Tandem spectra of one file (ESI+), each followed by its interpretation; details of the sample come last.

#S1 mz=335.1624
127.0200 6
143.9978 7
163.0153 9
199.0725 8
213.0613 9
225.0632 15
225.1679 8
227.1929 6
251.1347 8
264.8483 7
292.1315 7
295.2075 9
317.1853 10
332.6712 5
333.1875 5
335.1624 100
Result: Ion formula probably C20H24NaO3+. Another ion of the same compound would help confirm this. It comes off at 5.2 min.

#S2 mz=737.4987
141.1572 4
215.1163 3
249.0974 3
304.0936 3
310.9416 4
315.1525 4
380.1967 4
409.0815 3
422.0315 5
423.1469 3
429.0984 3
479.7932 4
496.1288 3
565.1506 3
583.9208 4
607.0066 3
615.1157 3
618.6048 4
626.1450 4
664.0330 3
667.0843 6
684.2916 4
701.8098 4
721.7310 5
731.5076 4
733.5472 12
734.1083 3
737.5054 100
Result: Ion formula probably C36H74NaO13+. Another ion of the same compound would help confirm this. It comes off at 5.5 min.

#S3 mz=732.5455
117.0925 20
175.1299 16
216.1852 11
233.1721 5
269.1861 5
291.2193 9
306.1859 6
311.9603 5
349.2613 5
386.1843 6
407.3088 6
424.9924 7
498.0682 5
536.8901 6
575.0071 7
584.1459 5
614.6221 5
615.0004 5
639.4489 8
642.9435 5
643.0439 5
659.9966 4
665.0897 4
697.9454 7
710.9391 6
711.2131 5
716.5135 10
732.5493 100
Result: Ion formula probably C36H78NO13+. It comes off at 5.6 min.

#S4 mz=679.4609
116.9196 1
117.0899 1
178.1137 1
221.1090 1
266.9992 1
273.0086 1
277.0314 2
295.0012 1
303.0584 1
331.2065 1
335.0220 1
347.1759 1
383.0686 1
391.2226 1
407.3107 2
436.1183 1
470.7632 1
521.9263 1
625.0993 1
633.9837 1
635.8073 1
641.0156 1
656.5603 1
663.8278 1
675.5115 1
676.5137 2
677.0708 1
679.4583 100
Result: The ion is C33H68NaO12+. Another ion of the same compound would help confirm this. It comes off at 5.3 min.

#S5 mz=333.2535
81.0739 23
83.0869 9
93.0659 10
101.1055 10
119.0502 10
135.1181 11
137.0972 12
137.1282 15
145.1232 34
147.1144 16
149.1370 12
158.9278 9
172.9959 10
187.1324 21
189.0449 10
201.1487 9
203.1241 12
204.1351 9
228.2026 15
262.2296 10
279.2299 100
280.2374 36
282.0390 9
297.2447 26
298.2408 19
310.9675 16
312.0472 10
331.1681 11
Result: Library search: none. Formula: undetermined. It comes off at 4.8 min.

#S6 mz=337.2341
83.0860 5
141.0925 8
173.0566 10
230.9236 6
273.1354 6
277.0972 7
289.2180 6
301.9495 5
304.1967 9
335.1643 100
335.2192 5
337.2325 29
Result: The ion is C18H34NaO4+. Another ion of the same compound would help confirm this. Much of the strong signal is not assigned to this ion. It comes off at 5.4 min.

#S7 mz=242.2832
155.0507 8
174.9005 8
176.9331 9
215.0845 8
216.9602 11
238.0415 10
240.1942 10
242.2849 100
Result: Ion formula probably C16H36N+. It comes off at 5.2 min.

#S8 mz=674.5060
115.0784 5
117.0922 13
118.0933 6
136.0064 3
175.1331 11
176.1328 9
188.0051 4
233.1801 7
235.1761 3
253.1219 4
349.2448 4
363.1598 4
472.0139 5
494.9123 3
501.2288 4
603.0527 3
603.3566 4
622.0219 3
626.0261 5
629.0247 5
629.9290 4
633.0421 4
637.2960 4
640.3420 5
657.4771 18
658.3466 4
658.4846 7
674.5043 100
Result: The ion is C33H72NO12+. This scan alone may not settle the call. It comes off at 5.3 min.

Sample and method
Instrument: maXis
Study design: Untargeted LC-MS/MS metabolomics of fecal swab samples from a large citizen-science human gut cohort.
Run type: blank
Project: AmericanGut3K dataset
